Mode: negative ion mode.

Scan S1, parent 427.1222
85.030 <13> [C4H5O2-], 113.025 <45> [C5H5O3-], 124.957 <7>, 135.045 <51> [C8H7O2-], 137.058 <7> [C6H10NaO2-], 139.115 <9>, 148.110 <7>, 177.130 <7> [C12H17O-], 183.103 <54> [C10H15O3-], 184.104 <10>, 189.127 <8>, 190.099 <10>, 192.962 <7> [C4HO9-], 204.118 <16>, 205.122 <100>, 205.962 <7>, 206.126 <69>, 247.096 <8> [C12H16NaO4-], 249.109 <25> [C12H18NaO4-], 249.116 <10> [C14H17O4-], 250.116 <42>, 251.120 <6>, 284.972 <7>, 295.174 <17>, 326.081 <12>, 345.157 <8>, 361.099 <7>, 411.198 <7>
Interpretation: Ion formula probably C17H24NaO11-. This ion alone may not settle the call. (p = 0.71). RT 4.0 min. CE 15.

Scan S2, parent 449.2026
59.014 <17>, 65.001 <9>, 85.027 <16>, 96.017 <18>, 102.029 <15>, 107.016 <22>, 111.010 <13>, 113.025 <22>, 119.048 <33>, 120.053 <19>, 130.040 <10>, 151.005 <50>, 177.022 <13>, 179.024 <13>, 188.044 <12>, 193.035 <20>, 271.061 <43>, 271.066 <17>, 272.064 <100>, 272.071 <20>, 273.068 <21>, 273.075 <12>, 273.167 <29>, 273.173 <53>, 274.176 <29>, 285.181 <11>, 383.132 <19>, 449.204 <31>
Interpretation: Neutral losses: C6H8O6 to 273.173. RT 3.9 min. CE 15.

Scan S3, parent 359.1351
71.014 <3>, 83.015 <3>, 85.031 <18>, 95.017 <3>, 109.068 <2>, 111.084 <5>, 113.024 <6> [C5H5O3-], 139.114 <3>, 141.125 <2>, 155.109 <3>, 164.031 <2>, 169.085 <2>, 180.040 <4>, 183.103 <100> [C10H15O3-], 183.125 <3>, 184.102 <3>, 184.109 <9>, 185.118 <8> [C10H17O3-], 185.123 <3>, 187.134 <10> [C10H19O3-], 187.138 <5>, 192.995 <3>, 204.113 <3>, 229.851 <3>, 261.127 <3>, 281.984 <3>, 319.115 <2>, 343.135 <3>
Interpretation: Ion formula probably C16H23O9-. A better scan would help confirm this. (p = 0.80). RT 4.0 min. CE 15.

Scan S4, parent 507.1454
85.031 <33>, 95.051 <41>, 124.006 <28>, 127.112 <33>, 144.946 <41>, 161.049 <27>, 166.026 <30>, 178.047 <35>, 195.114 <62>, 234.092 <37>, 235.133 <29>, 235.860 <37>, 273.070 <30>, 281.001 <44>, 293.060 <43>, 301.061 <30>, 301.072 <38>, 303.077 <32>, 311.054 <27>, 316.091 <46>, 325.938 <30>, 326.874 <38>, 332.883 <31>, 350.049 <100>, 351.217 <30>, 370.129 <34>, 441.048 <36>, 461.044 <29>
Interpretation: Ion formula probably C22H28NaO12-. This ion alone may not settle the call. RT 4.4 min. CE 15.

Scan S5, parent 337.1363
67.031 <7> [C3H3N2-], 83.061 <6> [C4H7N2-], 84.044 <7>, 109.040 <11> [C5H5N2O-], 109.120 <10>, 124.086 <6>, 127.051 <53> [C5H7N2O2-], 128.031 <6>, 128.036 <12> [C5H6NO3-], 140.107 <13> [C8H14NO-], 145.062 <77> [C5H9N2O3-], 153.071 <10> [C12H9-], 154.125 <6> [C9H16NO-], 166.123 <8> [C10H16NO-], 172.042 <10> [C10H6NO2-], 180.144 <6>, 182.064 <7>, 207.150 <52> [C12H19N2O-], 208.151 <7>, 215.073 <39> [C13H11O3-], 216.079 <12>, 251.143 <20> [C13H19N2O3- (loss of CH3NaO3)], 261.071 <7>, 269.150 <100>, 270.156 <12>, 283.148 <6>, 293.971 <8>, 294.111 <9>
Interpretation: Ion C14H22N2NaO6-, likely [M-H+HCOONa]- of C13H22N2O4; structure open. Class: Carboxylic acids and derivatives. This ion alone may not settle the call. (p = 0.87). RT 4.5 min. CE 15.

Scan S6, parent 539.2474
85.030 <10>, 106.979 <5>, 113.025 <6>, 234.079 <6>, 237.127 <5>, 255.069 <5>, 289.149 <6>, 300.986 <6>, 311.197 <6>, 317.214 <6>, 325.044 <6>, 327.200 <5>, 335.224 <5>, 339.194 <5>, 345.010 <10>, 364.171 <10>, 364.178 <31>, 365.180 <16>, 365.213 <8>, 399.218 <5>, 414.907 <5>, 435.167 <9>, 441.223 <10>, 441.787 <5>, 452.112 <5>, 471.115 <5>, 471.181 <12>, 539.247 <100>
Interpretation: Unknown. RT 4.2 min. CE 15.

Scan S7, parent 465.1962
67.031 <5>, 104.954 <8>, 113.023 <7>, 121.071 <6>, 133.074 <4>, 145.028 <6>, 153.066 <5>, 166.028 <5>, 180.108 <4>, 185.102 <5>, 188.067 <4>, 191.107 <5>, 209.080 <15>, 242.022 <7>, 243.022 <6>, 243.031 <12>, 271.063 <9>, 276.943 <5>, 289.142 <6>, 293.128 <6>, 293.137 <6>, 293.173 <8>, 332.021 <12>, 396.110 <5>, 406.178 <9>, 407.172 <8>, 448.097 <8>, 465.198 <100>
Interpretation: Ion formula probably C20H33O12-. A better scan would help confirm this. RT 4.3 min. CE 15.

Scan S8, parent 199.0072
93.034 <2>, 119.051 <100> [C8H7O- (loss of SO3)], 120.054 <10>
Interpretation: Ion C8H7O4S-, likely [M-H]- of C8H8O4S; structure open. (p = 0.80). RT 3.9 min. CE 15.
Possible structures for C8H8O4S [M-H]- (probability): 4-vinylphenol sulfate, C=Cc1ccc(OS(=O)(=O)O)cc1 (21%) | none of these (79%)

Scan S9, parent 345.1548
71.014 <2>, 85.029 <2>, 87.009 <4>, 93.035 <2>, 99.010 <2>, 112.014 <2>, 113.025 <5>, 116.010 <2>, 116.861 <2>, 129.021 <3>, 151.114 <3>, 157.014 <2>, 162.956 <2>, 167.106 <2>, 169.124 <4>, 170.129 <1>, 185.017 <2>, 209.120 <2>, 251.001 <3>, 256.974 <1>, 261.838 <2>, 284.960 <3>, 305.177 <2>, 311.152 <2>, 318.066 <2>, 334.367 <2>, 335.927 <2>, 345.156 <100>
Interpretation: Ion formula probably C16H25O8-. RT 4.2 min. CE 15.

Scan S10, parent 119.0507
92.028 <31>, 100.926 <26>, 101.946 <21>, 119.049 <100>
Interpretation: Ion formula probably C8H7O-. RT 3.9 min. CE 15.

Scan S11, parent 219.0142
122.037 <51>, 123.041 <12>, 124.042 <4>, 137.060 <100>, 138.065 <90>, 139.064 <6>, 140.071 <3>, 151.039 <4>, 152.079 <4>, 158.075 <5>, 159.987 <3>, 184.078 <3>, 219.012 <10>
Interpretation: Ion C8H9O5S-, likely [M-H]- of C8H10O5S; structure open. What was isolated is the M+2 isotope of that ion. (p = 0.72). RT 4.1 min. CE 15.

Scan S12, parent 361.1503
71.015 <27> [C3H3O2-], 75.009 <11> [C2H3O3-], 85.029 <24> [C4H5O2-], 87.008 <15> [C3H3O3-], 99.009 <30> [C4H3O3-], 113.025 <34> [C5H5O3-], 117.017 <12>, 125.097 <15> [C8H13O-], 127.112 <19> [C8H15O-], 139.004 <16>, 141.127 <29> [C9H17O-], 156.113 <11>, 159.046 <15> [C10H7O2-], 163.028 <15>, 167.107 <34> [C10H15O2-], 183.098 <19>, 183.103 <67> [C10H15O3-], 183.109 <15>, 184.106 <66>, 185.108 <26>, 185.119 <100> [C10H17O3-], 186.121 <14>, 187.135 <90> [C10H19O3-], 201.134 <21>, 216.074 <10>, 227.131 <13> [C12H19O4-], 284.094 <13>, 361.150 <34> [C16H25O9- precursor]
Interpretation: Ion formula probably C16H25O9-. (p = 0.81). RT 3.9 min. CE 15.

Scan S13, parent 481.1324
111.044 <6> [C6H7O2-], 113.026 <6> [C5H5O3-], 135.045 <4>, 143.011 <7> [C7H4NaO2-], 145.026 <7> [C7H6NaO2-], 147.044 <19> [C7H8NaO2-], 152.034 <5>, 154.995 <6>, 163.038 <4>, 176.911 <4>, 191.072 <8> [C11H11O3-], 203.072 <11> [C12H11O3-], 215.107 <12>, 217.119 <4>, 229.019 <4>, 239.127 <4>, 239.132 <4>, 261.111 <41>, 262.116 <4>, 280.920 <4>, 283.116 <7> [C12H20NaO6-], 284.124 <3>, 305.101 <100> [C14H18NaO6-], 306.103 <17>, 307.157 <4>, 366.130 <3>, 438.245 <4>, 481.132 <28> [C20H26NaO12- precursor]
Interpretation: Ion formula probably C20H26NaO12-. This ion alone may not settle the call. (p = 0.77). RT 3.9 min. CE 15.

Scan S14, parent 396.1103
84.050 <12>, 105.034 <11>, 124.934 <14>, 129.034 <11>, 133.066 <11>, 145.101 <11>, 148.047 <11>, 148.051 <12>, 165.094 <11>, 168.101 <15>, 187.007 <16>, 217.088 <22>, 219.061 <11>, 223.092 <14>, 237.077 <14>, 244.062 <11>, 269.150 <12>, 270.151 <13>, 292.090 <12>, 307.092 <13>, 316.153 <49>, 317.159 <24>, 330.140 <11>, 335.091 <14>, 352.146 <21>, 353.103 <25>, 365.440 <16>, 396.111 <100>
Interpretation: Neutral losses: HNCO to 353.103, SO3 to 316.153. RT 4.4 min. CE 15.

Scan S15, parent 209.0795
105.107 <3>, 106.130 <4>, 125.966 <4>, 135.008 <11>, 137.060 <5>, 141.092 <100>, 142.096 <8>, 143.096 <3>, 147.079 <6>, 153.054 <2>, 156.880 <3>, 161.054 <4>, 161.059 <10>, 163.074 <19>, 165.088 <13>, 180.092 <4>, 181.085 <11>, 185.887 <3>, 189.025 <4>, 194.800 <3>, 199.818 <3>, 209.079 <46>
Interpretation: Neutral losses: CO to 181.085, CH2O2 to 163.074. RT 4.2 min. CE 15.

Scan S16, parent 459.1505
85.030 <3>, 95.014 <3>, 103.000 <2>, 113.024 <14> [C5H5O3-], 151.114 <8> [C10H15O-], 175.025 <2>, 193.036 <6> [C6H9O7-], 195.139 <7> [C12H19O2-], 221.120 <4>, 239.129 <100> [C13H19O4-], 240.133 <11>, 240.138 <4>, 241.135 <2>, 283.119 <55> [C14H19O6-], 284.123 <9>
Interpretation: Ion formula probably C20H27O12-. A better scan would help confirm this. (p = 0.77). RT 3.8 min. CE 15.

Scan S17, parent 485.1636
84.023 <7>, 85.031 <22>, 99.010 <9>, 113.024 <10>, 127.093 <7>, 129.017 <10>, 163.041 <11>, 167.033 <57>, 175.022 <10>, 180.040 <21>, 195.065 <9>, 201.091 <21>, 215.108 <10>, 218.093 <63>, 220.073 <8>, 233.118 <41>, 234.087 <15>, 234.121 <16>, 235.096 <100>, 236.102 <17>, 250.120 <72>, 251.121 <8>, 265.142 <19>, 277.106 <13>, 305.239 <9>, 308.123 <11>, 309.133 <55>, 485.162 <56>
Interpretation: Neutral losses: C6H8O6 to 309.133. RT 4.3 min. CE 15.

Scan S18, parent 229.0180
134.037 <100>, 135.041 <12>, 147.044 <3>, 149.061 <27> [C9H9O2- (loss of SO3)], 150.063 <10>, 229.018 <5> [C9H9O5S- precursor]
Interpretation: Ion C9H9O5S-, likely [M-H]- of C9H10O5S; structure open. A better scan would help confirm this. (p = 0.90). RT 3.9 min. CE 15.
Possible structures for C9H10O5S [M-H]- (probability): CC=Cc1cc(O)cc(OS(=O)(=O)O)c1 (in silico) (13%) | none of these (87%)

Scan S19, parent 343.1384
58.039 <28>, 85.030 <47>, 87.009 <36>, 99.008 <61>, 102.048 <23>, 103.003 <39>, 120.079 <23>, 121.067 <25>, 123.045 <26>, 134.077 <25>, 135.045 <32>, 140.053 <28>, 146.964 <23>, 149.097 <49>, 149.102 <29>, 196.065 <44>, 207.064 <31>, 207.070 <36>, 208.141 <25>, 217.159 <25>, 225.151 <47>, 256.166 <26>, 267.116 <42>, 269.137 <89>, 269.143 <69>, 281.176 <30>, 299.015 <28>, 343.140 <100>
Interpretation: Ion formula probably C16H23O8-. A better scan would help confirm this. Much of the strong signal is not assigned to this ion. RT 3.7 min. CE 15.

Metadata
Acquired on: Waters SYNAPT G2-S
